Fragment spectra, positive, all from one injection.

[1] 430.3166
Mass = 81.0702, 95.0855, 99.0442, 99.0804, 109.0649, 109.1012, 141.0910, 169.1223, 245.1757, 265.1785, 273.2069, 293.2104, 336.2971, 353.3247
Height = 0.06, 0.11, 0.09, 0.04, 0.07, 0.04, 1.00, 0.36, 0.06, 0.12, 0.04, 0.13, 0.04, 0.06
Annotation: Best ion formula, uncertain: C23H44NO6+. This ion alone may not settle the call. tR 10.8 min.
Peaks: 81.0702 = C6H9+; 95.0855 = C7H11+; 99.0442 = C5H7O2+; 99.0804 = C6H11O+; 109.0649 = C7H9O+; 141.0910 = C8H13O2+; 169.1223 = C10H17O2+; 245.1757 = C13H25O4+ (loss of C10H19NO2); 273.2069 = C15H29O4+ (loss of C8H15NO2)

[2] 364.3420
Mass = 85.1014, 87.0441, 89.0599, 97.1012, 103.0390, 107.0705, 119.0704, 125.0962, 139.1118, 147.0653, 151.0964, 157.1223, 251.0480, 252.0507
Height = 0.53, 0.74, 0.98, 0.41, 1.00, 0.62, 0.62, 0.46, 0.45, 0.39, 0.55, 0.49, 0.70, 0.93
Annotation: Likely formula C20H42O4 ([M+NH4]+, ion C20H46NO4+). A better scan would help confirm this. tR 10.8 min.
Peaks: 85.1014 = C6H13+; 87.0441 = C4H7O2+; 97.1012 = C7H13+; 103.0390 = C4H7O3+; 107.0705 = C4H11O3+; 119.0704 = C5H11O3+; 125.0962 = C8H13O+; 139.1118 = C9H15O+; 151.0964 = C6H15O4+; 157.1223 = C9H17O2+

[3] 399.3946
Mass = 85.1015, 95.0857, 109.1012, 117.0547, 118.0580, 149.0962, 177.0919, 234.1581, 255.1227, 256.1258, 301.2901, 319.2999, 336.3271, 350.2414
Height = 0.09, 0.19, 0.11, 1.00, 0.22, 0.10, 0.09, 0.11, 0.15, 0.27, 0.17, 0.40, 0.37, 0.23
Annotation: Small ions: 149.0962 C10H13O+, 117.0547 C5H9O3+, 109.1012 C8H13+, 95.0857 C7H11+, 85.1015 C6H13+. tR 10.8 min.

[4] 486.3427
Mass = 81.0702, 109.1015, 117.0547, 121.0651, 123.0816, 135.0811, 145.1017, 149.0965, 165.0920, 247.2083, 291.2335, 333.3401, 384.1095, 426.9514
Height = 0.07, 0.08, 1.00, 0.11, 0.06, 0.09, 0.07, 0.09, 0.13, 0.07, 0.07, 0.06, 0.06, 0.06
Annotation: Tentatively CCCCCCCCCc1ccc(OCCOCCOCCOCCOCC(=O)OC)cc1 or a related isomer (C26H44O7, [M+NH4]+). tR 10.8 min.
Peaks: 81.0702 = C6H9+; 109.1015 = C8H13+; 117.0547 = C5H9O3+; 121.0651 = C8H9O+; 135.0811 = C9H11O+; 145.1017 = C11H13+; 149.0965 = C10H13O+; 165.0920 = C10H13O2+

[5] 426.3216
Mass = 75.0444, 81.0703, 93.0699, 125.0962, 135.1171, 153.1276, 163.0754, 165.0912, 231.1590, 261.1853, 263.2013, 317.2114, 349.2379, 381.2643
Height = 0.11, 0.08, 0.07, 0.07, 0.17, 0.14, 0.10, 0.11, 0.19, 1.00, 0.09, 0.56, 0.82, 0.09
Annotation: Best ion formula, uncertain: C24H44NO5+. tR 10.8 min.

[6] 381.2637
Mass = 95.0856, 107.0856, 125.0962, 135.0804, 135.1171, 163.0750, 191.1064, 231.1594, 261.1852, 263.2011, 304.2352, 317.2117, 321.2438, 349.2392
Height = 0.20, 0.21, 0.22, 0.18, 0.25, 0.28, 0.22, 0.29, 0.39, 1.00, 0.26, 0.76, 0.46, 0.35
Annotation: Likely formula C22H36O5 ([M+H]+, ion C22H37O5+). tR 10.8 min.
Peaks: 95.0856 = C7H11+; 107.0856 = C8H11+; 125.0962 = C8H13O+; 135.0804 = C9H11O+; 135.1171 = C10H15+; 163.0750 = C10H11O2+; 191.1064 = C12H15O2+ (loss of C10H22O3); 231.1594 = C12H23O4+ (loss of C10H14O); 261.1852 = C17H25O2+ (loss of C5H12O3); 263.2011 = C17H27O2+ (loss of C5H10O3); 317.2117 = C20H29O3+ (loss of C2H8O2)

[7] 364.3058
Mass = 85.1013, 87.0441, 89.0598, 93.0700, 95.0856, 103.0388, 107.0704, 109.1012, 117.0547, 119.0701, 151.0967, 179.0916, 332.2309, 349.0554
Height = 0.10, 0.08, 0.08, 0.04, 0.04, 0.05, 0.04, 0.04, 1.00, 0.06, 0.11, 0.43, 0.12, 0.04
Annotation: Tentatively methyl 2-[2-(2-dodecoxyethoxy)ethoxy]acetate, CCCCCCCCCCCCOCCOCCOCC(=O)OC or a related isomer (C19H38O5, [M+NH4]+). tR 10.8 min.
Chance of each structure for C19H38O5 [M+NH4]+: methyl 2-[2-(2-dodecoxyethoxy)ethoxy]acetate, CCCCCCCCCCCCOCCOCCOCC(=O)OC: 53%; not listed: 47%
Peaks: 85.1013 = C6H13+; 87.0441 = C4H7O2+; 103.0388 = C4H7O3+; 117.0547 = C5H9O3+; 119.0701 = C5H11O3+; 151.0967 = C6H15O4+; 179.0916 = C7H15O5+ (loss of C12H27N)

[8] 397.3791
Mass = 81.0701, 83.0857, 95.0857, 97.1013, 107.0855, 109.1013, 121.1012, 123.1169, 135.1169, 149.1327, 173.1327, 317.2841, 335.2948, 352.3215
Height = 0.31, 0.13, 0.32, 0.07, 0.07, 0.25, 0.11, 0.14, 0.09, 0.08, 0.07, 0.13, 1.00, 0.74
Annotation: Ranked ion formulas (unconfirmed): C24H49N2O2+ 0.39. Losses from the precursor: C2H7N to 352.3215. Small ions: 173.1327 C13H17+, 149.1327 C11H17+, 135.1169 C10H15+, 123.1169 C9H15+, 121.1012 C9H13+, 109.1013 C8H13+, 107.0855 C8H11+, 97.1013 C7H13+, 95.0857 C7H11+, 83.0857 C6H11+, 81.0701 C6H9+. tR 10.9 min.

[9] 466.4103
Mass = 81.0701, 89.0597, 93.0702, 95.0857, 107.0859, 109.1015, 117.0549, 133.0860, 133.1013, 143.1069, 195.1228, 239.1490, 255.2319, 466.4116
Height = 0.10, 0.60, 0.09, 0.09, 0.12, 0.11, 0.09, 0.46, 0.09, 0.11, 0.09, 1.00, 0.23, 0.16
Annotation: Likely formula C25H52O6 ([M+NH4]+, ion C25H56NO6+). tR 10.9 min.
Chance of each structure for C25H52O6 [M+NH4]+: CCCCCCCCCCCCCCCOCCOCCOCCOCCOCCO: 22%; CCCCCCCCCCCCCC(C)OCCOCCOCCOCCOCCO (in silico): 4%; not listed: 74%
Peaks: 81.0701 = C6H9+; 93.0702 = C7H9+; 95.0857 = C7H11+; 107.0859 = C8H11+; 109.1015 = C8H13+; 117.0549 = C5H9O3+; 143.1069 = C8H15O2+; 195.1228 = C8H19O5+; 239.1490 = C10H23O6+; 255.2319 = C16H31O2+; 466.4116 = C25H56NO6+ precursor

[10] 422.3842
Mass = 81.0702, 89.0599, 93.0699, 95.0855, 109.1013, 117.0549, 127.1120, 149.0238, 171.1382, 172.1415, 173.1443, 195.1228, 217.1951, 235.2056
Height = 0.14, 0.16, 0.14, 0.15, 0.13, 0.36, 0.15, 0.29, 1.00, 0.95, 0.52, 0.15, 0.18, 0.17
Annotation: Best ion formula, uncertain: C23H52NO5+. A better scan would help confirm this. tR 10.9 min.
Chance of each structure for C23H48O5 [M+NH4]+: 2-[2-[2-(2-pentadecoxyethoxy)ethoxy]ethoxy]ethanol, CCCCCCCCCCCCCCCOCCOCCOCCOCCO: 17%; not listed: 83%
Peaks: 81.0702 = C6H9+; 93.0699 = C7H9+; 95.0855 = C7H11+; 109.1013 = C8H13+; 117.0549 = C5H9O3+; 127.1120 = C8H15O+; 171.1382 = C10H19O2+; 195.1228 = C8H19O5+; 217.1951 = C16H25+

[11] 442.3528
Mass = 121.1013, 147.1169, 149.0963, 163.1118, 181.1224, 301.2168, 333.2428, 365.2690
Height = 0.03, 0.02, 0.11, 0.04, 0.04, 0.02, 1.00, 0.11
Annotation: Best ion formula, uncertain: C25H48NO5+. This ion alone may not settle the call. Some main peaks are unassigned, so the spectrum may be mixed. tR 10.9 min.

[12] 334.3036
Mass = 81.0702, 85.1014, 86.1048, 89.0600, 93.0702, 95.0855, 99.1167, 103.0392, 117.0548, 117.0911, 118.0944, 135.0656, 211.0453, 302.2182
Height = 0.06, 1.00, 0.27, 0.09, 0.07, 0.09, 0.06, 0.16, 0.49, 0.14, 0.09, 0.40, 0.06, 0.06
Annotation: Best ion formula, uncertain: C19H41O4+. The selected precursor is its M+1 isotope peak. tR 11.0 min.

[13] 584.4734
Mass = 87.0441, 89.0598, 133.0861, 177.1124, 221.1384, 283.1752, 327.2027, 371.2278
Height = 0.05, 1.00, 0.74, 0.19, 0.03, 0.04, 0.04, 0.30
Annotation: Tentatively CCCCCCCCCCCCCCOCCOCCOCCOCCOCCOCCOCCOCCO or a related isomer (C30H62O9, [M+NH4]+). Class: Organooxygen compounds. tR 11.0 min.
Chance of each structure for C30H62O9 [M+NH4]+: CCCCCCCCCCCCCCOCCOCCOCCOCCOCCOCCOCCOCCO: 60%; not listed: 40%
Peaks: 87.0441 = C4H7O2+; 89.0598 = C4H9O2+; 177.1124 = C8H17O4+; 371.2278 = C16H35O9+

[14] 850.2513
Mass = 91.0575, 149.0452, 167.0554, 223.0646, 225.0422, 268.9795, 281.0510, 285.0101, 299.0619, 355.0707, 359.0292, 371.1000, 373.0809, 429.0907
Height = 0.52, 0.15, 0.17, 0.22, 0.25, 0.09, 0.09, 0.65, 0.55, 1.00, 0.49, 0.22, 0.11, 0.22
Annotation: Reads as siloxane background ion. tR 11.1 min.

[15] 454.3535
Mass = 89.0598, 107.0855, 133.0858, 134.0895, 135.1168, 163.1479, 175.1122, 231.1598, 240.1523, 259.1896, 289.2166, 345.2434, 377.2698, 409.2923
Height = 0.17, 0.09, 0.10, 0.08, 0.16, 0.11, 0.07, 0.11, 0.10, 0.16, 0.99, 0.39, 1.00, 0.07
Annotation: Best ion formula, uncertain: C26H48NO5+. This ion alone may not settle the call. tR 11.1 min.
Peaks: 107.0855 = C8H11+; 135.1168 = C10H15+; 163.1479 = C12H19+; 175.1122 = C12H15O+; 231.1598 = C12H23O4+; 377.2698 = C23H37O4+ (loss of C3H11NO)

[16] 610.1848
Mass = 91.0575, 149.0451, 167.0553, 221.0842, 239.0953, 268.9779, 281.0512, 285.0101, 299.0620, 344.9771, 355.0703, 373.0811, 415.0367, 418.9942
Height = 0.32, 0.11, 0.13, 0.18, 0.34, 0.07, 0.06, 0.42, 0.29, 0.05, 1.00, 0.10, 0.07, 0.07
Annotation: Reads as siloxane background ion. tR 11.4 min.

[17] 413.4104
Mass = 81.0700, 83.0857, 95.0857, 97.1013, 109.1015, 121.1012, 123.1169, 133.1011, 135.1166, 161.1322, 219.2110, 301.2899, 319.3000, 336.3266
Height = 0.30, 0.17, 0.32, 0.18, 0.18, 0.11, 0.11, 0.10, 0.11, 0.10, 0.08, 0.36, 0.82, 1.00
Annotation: Ranked ion formulas (unconfirmed): C25H53N2O2+ 0.36. Small ions: 161.1322 C12H17+, 135.1166 C10H15+, 123.1169 C9H15+, 121.1012 C9H13+, 109.1015 C8H13+, 97.1013 C7H13+, 95.0857 C7H11+, 83.0857 C6H11+, 81.0700 C6H9+. tR 11.6 min.

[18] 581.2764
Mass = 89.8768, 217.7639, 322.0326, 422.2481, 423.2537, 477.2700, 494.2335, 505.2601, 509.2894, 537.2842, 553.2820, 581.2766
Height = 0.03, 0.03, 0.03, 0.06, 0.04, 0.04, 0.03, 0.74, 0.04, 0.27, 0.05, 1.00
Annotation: Likely formula C34H36N4O5 ([M+H]+, ion C34H37N4O5+). Class: Tetrapyrroles and derivatives. tR 11.7 min.
Chance of each structure for C34H36N4O5 [M+H]+: C=CC1=C(C)c2cc3nc(c4c5[nH]c(cc6[nH]c(cc1n2)C(C)C6CC)c(C)c5C(=O)OC4=O)C(CCC(=O)OC)C3C: 41%; C=Cc1c2[nH]c(c1C)C=C1NC(=C3c4[nH]c(c(C)c4C(=O)C3C(=O)O)C=c3[nH]c(c(C)c3CC)=C2)C(CCC(=O)O)C1C: 8%; not listed: 51%
Peaks: 422.2481 = C30H32NO+ (loss of C4H5N3O4); 494.2335 = C32H32NO4+ (loss of C2H5N3O); 505.2601 = C32H33N4O2+ (loss of C2H4O3); 553.2820 = C33H37N4O4+ (loss of CO); 581.2766 = C34H37N4O5+ precursor

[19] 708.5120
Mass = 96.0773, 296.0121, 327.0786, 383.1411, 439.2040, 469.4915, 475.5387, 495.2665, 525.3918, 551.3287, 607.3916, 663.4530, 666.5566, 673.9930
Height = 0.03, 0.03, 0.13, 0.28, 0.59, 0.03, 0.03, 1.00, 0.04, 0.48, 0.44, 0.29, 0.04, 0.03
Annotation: Ranked ion formulas (unconfirmed): C44H71NO4P+ 0.26. Losses from the precursor: C2H7N to 663.4530. tR 12.1 min.

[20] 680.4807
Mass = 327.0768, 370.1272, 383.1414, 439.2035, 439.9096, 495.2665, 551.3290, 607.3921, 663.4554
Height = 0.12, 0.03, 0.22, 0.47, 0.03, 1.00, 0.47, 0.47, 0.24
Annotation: Likely Tris(2,4-di-tert-butylphenyl)phosphate, CC(C)(C)c1ccc(OP(=O)(Oc2ccc(C(C)(C)C)cc2C(C)(C)C)Oc2ccc(C(C)(C)C)cc2C(C)(C)C)c(C(C)(C)C)c1 (C42H63O4P, [M+NH4]+). Class: Organic phosphoric acids and derivatives. tR 12.1 min.
Chance of each structure for C42H63O4P [M+NH4]+: Tris(2,4-di-tert-butylphenyl)phosphate, CC(C)(C)c1ccc(OP(=O)(Oc2ccc(C(C)(C)C)cc2C(C)(C)C)Oc2ccc(C(C)(C)C)cc2C(C)(C)C)c(C(C)(C)C)c1: 84%; not listed: 16%
Peaks: 383.1414 = C22H24O4P+; 439.2035 = C26H32O4P+; 495.2665 = C30H40O4P+ (loss of C12H27N); 551.3290 = C34H48O4P+ (loss of C8H19N); 607.3921 = C38H56O4P+ (loss of C4H11N); 663.4554 = C42H64O4P+ (loss of NH3)

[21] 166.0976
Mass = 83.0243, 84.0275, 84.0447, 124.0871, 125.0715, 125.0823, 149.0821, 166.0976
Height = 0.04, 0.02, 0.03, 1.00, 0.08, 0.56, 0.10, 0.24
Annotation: Likely formula C8H11N3O ([M+H]+, ion C8H12N3O+). tR 12.6 min.
Chance of each structure for C8H11N3O [M+H]+: N-(2,5-dimethylpyrimidin-4-yl)acetamide, CC(=O)Nc1nc(C)ncc1C (in silico): 9%; CC(=O)Nc1cnc(C)nc1C (in silico): 4%; CC(=O)Nc1nc(C)cnc1C (in silico): 4%; not listed: 83%
Peaks: 124.0871 = C6H10N3+ (loss of C2H2O); 125.0715 = C6H9N2O+ (loss of C2H3N); 166.0976 = C8H12N3O+ precursor

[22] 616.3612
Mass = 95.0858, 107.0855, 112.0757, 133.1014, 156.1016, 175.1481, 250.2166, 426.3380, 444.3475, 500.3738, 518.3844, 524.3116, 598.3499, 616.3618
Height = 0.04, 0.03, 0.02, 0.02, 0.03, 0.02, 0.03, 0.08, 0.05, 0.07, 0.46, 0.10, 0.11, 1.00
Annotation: Losses from the precursor: H2O to 598.3499, H3PO4 to 518.3844. Small ions: 156.1016 C8H14NO2+, 112.0757 C6H10NO+, 107.0855 C8H11+, 95.0858 C7H11+. tR 12.6 min.

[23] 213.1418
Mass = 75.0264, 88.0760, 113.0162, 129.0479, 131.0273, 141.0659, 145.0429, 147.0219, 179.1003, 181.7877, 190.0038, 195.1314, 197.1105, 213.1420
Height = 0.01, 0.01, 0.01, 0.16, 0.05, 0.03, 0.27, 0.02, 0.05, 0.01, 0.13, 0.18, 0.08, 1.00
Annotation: Losses from the precursor: H2O to 195.1314. tR 12.7 min.

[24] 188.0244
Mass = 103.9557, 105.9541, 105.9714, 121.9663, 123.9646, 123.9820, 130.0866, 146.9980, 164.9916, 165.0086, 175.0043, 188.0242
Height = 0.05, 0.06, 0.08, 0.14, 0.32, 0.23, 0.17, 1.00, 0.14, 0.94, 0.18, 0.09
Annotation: Probably not a sample metabolite as such: iron adduct ion, FeC5H12N2O2+. tR 13.0 min.

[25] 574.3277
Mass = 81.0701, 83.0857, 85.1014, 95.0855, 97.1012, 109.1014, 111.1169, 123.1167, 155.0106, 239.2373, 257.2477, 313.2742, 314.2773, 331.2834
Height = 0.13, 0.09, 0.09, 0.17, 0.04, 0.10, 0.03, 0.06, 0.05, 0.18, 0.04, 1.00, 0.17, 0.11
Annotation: A weak lead: SQMG 16:0, C25H48O11S, [M+NH4]+. tR 13.0 min.
Peaks: 81.0701 = C6H9+; 83.0857 = C6H11+; 85.1014 = C6H13+; 95.0855 = C7H11+; 97.1012 = C7H13+; 109.1014 = C8H13+; 123.1167 = C9H15+; 239.2373 = C16H31O+; 257.2477 = C16H33O2+; 313.2742 = C19H37O3+

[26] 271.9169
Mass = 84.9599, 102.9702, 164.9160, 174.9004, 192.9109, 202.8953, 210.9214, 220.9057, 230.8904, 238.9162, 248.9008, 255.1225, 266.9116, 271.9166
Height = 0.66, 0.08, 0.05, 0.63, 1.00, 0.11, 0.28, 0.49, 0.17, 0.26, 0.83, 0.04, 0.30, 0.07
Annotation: Reads as inorganic or metal-containing ion. tR 13.1 min.

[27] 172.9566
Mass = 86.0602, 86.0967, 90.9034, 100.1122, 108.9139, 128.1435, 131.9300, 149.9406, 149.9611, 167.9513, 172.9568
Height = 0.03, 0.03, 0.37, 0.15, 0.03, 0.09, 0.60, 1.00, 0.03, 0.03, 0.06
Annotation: Reads as inorganic or metal-containing ion. tR 13.1 min.

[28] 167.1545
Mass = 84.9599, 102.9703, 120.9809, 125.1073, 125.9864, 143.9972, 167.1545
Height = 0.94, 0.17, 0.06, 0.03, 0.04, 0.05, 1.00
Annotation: Best ion formula, uncertain: C10H19N2+. This spectrum alone may not be enough to confirm it. Some main peaks are unassigned, so the spectrum may be mixed. tR 13.3 min.

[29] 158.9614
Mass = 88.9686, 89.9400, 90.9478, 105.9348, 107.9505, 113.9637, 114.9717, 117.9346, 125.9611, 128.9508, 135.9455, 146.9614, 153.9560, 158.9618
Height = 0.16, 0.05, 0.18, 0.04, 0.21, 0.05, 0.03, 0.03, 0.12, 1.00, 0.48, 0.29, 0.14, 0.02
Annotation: Reads as inorganic or metal-containing ion. tR 13.7 min.

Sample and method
Source given for the study: Ocean Environmental Samples
Instrument: Q Exactive
Study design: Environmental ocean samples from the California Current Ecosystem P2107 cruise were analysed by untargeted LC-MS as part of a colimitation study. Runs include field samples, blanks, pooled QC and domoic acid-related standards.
Method: Q Exactive
Dataset: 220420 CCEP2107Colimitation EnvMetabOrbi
Keywords: Ocean
